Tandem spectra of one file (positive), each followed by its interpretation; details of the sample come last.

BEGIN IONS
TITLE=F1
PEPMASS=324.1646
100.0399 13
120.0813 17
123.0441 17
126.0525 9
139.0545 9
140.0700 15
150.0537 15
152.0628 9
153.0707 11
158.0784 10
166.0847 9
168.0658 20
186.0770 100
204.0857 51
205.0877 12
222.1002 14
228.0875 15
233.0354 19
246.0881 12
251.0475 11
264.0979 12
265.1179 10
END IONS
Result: Best ion formula, uncertain: C13H26NO8+. Eluted at 1.0 min.

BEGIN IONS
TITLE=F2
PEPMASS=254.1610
121.0648 6 C8H9O+ loss of C3H11N5O
121.0784 11
123.0471 5
125.0726 19
135.0898 14
149.0903 8
149.1144 5
166.0923 18
167.0841 5
167.1160 16
169.1352 8
177.1026 16 C10H13N2O+ loss of CH7N3O
192.0802 7
195.1105 100 C8H13N5O+•
196.1168 6
197.1270 20 C10H17N2O2+ loss of CH3N3
213.1213 7
224.1019 6
225.1186 5
237.1331 10 C11H17N4O2+ loss of NH3
238.1107 7
254.1638 8
END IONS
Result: Best ion formula, uncertain: C11H20N5O2+. A better scan would help confirm this. (p = 0.71). Eluted at 1.0 min.
Ranked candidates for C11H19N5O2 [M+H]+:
Verpacamide A, NC(N)=NCCCC1NC(=O)C2CCCN2C1=O, p=0.43
none of these, p=0.57

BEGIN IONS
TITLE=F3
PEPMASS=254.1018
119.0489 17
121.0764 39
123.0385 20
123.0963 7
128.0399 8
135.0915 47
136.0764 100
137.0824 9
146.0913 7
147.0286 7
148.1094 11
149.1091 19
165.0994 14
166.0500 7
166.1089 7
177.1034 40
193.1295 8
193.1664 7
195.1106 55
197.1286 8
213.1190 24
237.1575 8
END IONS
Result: Composition C12H16NO5+; not identified further. A better scan would help confirm this. Much of the strong signal is not assigned to this ion. Eluted at 1.7 min.

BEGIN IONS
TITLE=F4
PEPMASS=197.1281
107.0876 5
108.0431 4 C6H6NO+ loss of C4H11NO
115.0561 3
117.0657 7 C4H9N2O2+ loss of C6H8
119.0708 11
122.0544 3
132.0794 11 C9H10N+ loss of CH7NO2
133.0875 4
134.0955 100 C9H12N+ loss of CH5NO2
135.0917 9 C8H11N2+ loss of C2H6O2
136.0516 3
136.0783 6
137.0731 4
138.0455 4
144.0797 8 C10H10N+ loss of 2 H2O + NH3
156.0282 3
161.1049 7
162.0944 6
179.0705 3
179.0961 3
181.1032 3
197.1296 3 C10H17N2O2+ precursor
END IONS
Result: C10H17N2O2+; most likely C10H16N2O2 as [M+H]+. No structure assigned. (p = 0.81). Eluted at 2.1 min.

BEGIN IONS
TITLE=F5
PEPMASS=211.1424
97.0862 5
107.0529 5
107.0759 6
112.1071 4
119.0732 5
120.0796 15 C8H10N+ loss of C3H9NO2
122.0549 6
132.0742 7
133.0886 11
148.1112 100 C10H14N+ loss of CH5NO2
149.1158 16
151.1190 7
163.0955 4
165.0656 4
165.1120 5
166.0822 5
175.1193 20
176.1017 7
177.1033 6
178.0966 6
193.1280 8
209.1045 5
END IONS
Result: Best ion formula, uncertain: C11H19N2O2+. (p = 0.77). Eluted at 2.3 min.

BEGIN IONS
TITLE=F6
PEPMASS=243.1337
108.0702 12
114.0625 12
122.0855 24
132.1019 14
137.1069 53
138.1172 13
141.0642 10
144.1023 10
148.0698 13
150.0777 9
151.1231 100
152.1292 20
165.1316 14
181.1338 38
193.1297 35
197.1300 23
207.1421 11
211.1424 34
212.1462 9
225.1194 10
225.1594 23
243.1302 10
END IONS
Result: Best ion formula, uncertain: C11H19N2O4+. A better scan would help confirm this. Eluted at 2.4 min.

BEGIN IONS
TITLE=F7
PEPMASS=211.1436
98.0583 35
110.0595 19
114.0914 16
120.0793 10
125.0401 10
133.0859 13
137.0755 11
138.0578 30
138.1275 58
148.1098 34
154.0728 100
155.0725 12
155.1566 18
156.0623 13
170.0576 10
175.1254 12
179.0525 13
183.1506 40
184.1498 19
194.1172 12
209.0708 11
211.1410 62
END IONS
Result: Losses from the precursor: NH3 to 194.1172. By mass alone: 138.1275 C9H16N+. Formula: undetermined. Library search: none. Eluted at 2.7 min.

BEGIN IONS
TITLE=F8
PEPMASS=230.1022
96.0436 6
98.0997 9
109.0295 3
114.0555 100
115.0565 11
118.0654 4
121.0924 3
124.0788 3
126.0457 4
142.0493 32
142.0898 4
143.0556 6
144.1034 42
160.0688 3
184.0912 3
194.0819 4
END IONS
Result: By mass alone: 142.0493 C6H8NO3+, 114.0555 C5H8NO2+. Formula: undetermined. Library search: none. Eluted at 2.8 min.

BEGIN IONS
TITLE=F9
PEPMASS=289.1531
96.0820 6
118.0673 4
130.0635 32 C9H8N+ loss of C7H13NO3
131.0682 3
132.0425 22
132.0818 5
144.1015 22 C7H14NO2+ loss of C9H7NO
146.0594 7 C9H8NO+ loss of C7H13NO2
156.1013 4 C8H14NO2+ loss of C8H7NO
157.0739 5
158.0595 100 C10H8NO+ loss of C6H13NO2
159.0634 17
160.0771 25
173.0701 3
175.0861 8 C10H11N2O+ loss of C6H10O2
176.0717 11
186.0545 9 C11H8NO2+ loss of C5H13NO
187.0881 13
200.1100 4
204.0637 7 C11H10NO3+ loss of C5H11N
243.1485 45 C15H19N2O+ loss of CH2O2
244.1507 8
END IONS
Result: C16H21N2O3+; most likely C16H20N2O3 as [M+H]+. No structure assigned. Likely class: Carboxylic acids and derivatives. (p = 0.78). Eluted at 3.2 min.

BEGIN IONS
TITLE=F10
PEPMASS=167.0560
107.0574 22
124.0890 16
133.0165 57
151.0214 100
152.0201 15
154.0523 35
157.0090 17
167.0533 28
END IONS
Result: Best ion formula, uncertain: C5H11O6+. A better scan would help confirm this. Much of the strong signal is not assigned to this ion. Eluted at 3.2 min.

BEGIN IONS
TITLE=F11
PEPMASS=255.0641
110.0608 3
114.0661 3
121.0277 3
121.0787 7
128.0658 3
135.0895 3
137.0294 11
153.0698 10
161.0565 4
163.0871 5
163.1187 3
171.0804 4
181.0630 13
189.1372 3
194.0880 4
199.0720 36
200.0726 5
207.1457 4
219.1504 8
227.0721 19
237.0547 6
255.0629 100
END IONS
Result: Composition C15H11O4+; not identified further. Eluted at 3.5 min.

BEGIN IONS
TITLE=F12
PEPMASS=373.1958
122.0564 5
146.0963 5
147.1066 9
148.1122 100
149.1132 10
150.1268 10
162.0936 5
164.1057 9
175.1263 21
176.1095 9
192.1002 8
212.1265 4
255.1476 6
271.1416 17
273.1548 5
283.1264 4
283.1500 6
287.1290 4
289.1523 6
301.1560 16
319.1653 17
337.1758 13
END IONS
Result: Losses from the precursor: 2 H2O to 337.1758, 3 H2O to 319.1653. Candidate ion formulas, none certain: C17H29N2O7+ (score 0.53, explains 76%). If right, neutral C17H28N2O7, [M+H]+. Assuming C17H29N2O7+: fragments: 337.1758 C17H25N2O5+, 319.1653 C17H23N2O4+, 301.1560 C17H21N2O3+, 289.1523 C16H21N2O3+, 283.1500 C10H23N2O7+, 283.1264 C13H19N2O5+, 271.1416 C16H19N2O2+, 255.1476 C16H19N2O+, 212.1265 C11H18NO3+, 192.1002 C11H14NO2+, 164.1057 C10H14NO+, 150.1268 C10H16N+, 148.1122 C10H14N+, 146.0963 C10H12N+. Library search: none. Eluted at 3.6 min.

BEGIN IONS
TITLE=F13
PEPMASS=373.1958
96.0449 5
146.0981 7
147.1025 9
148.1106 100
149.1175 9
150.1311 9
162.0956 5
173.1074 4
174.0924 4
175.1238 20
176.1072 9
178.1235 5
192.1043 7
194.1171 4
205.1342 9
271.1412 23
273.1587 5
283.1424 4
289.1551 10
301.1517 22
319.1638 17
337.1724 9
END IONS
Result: Losses from the precursor: 3 H2O to 319.1638. By mass alone: 96.0449 C5H6NO+. Formula: undetermined. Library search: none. Eluted at 3.6 min.

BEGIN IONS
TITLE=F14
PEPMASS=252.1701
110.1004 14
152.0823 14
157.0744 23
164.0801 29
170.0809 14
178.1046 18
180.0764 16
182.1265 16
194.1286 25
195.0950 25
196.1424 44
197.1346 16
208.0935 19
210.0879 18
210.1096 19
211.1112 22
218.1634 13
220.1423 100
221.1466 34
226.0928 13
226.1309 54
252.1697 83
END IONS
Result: Composition C13H22N3O2+; not identified further. A better scan would help confirm this. Eluted at 4.2 min.

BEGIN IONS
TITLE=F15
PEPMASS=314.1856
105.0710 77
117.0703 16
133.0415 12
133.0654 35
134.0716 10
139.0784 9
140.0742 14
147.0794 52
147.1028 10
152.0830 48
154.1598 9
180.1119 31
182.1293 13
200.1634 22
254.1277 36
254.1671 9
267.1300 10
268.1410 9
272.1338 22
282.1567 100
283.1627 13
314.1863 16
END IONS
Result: C18H24N3O2+; most likely C18H23N3O2 as [M+H]+. No structure assigned. Eluted at 4.5 min.

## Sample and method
Source given for the study: animalia
Acquired on: maXis
Preparation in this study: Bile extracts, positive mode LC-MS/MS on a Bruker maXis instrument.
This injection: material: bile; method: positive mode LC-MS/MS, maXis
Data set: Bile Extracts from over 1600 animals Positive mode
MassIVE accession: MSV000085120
